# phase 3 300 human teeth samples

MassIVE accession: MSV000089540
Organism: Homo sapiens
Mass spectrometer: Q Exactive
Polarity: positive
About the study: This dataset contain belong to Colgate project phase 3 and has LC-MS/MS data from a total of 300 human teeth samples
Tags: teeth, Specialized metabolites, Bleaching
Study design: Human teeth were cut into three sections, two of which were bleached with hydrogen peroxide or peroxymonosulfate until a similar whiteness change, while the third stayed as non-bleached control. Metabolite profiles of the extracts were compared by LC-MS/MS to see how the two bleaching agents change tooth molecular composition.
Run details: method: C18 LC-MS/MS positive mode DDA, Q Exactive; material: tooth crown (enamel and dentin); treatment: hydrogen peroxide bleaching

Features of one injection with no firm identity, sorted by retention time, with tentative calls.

dict(SpectrumId=1, Z="1+", Pepmass=138.1030, RtSec=39, mz=np.array([70.065, 72.081, 80.050, 94.065, 96.081, 97.076, 110.072, 122.060, 122.097, 138.103]), h=np.array([8, 26, 4, 6, 5, 4, 5, 12, 16, 100]), annotation=["C4H8N+ (C3H4N2 lost)", "C4H10N+ (C3H2N2 lost)", "C5H6N+ (C2H6N2 lost)", "C6H8N+ (CH4N2 lost)", "C6H10N+ (CH2N2 lost)", "C5H9N2+ (C2H3N lost)", "C5H8N3+ (C2H4 lost)", "", "", "C7H12N3+ precursor"])
Result: C7H12N3+; most likely C7H11N3 as [M+H]+. No structure assigned.
Ranked candidates for C7H11N3 [M+H]+: 4a,5,6,7,8,8a-hexahydropyrido[3,4-d]pyrimidine, C1=NC=NC2CNCCC12, p=0.10 | other, p=0.90

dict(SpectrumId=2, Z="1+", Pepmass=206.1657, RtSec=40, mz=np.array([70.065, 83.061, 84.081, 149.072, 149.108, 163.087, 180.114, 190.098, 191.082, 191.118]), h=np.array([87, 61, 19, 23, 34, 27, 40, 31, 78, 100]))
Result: The ion is C12H20N3+. This scan alone may not settle the call. Much of the strong signal is not assigned to this ion.

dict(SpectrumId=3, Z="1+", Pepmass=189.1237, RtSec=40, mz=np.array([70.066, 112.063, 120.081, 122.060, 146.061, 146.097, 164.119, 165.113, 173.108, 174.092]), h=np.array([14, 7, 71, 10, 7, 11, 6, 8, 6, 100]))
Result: The ion is C8H17N2O3+. Much of the strong signal is not assigned to this ion.

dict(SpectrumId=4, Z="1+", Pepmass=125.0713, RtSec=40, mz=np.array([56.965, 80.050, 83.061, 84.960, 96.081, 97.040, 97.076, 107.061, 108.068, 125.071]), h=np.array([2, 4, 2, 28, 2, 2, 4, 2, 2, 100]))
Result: Tentative composition C6H9N2O+.

dict(SpectrumId=5, Z="1+", Pepmass=213.0873, RtSec=40, mz=np.array([70.066, 72.081, 84.081, 86.097, 98.060, 115.087, 127.087, 167.082, 167.118, 195.077]), h=np.array([100, 15, 20, 19, 28, 46, 17, 40, 18, 82]), annotation=["C4H8N+", "C4H10N+", "C5H10N+", "", "C5H8NO+", "C5H11N2O+ (C4H2O3 lost)", "C6H11N2O+ (C3H2O3 lost)", "C8H11N2O2+ (CH2O2 lost)", "", "C9H11N2O3+ (H2O lost)"])
Result: Tentatively 4-oxo-4-[(2-oxopiperidin-3-yl)amino]but-2-enoic acid, O=C(O)C=CC(=O)NC1CCCNC1=O or a related isomer (C9H12N2O4, [M+H]+).
Ranked candidates for C9H12N2O4 [M+H]+: 4-oxo-4-[(2-oxopiperidin-3-yl)amino]but-2-enoic acid, O=C(O)C=CC(=O)NC1CCCNC1=O, p=0.20 | other, p=0.80

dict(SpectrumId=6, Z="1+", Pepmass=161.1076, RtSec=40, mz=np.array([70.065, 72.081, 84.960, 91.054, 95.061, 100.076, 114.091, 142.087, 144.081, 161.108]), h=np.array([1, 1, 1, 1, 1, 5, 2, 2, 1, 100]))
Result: The ion is C10H13N2+. This scan alone may not settle the call.

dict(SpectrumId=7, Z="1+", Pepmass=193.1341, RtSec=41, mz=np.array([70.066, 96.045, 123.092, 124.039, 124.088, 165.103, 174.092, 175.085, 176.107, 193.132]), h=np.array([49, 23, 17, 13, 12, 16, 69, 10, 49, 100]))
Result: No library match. Tentative formulas, best first: C11H17N2O+, score 0.91. If right, neutral C11H16N2O, [M+H]+. Assuming C11H17N2O+: fragments: 176.107 C11H14NO+, 165.103 C9H13N2O+, 123.092 C7H11N2+, 96.045 C5H6NO+, 70.066 C4H8N+. Neutral losses: NH3 to 176.107, C2H4 to 165.103.

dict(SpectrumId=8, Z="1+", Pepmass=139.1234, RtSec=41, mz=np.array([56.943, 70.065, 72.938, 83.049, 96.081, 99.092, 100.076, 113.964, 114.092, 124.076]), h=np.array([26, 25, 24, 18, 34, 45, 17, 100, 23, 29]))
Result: The ion is C8H15N2+. This scan alone may not settle the call. Much of the strong signal is not assigned to this ion.
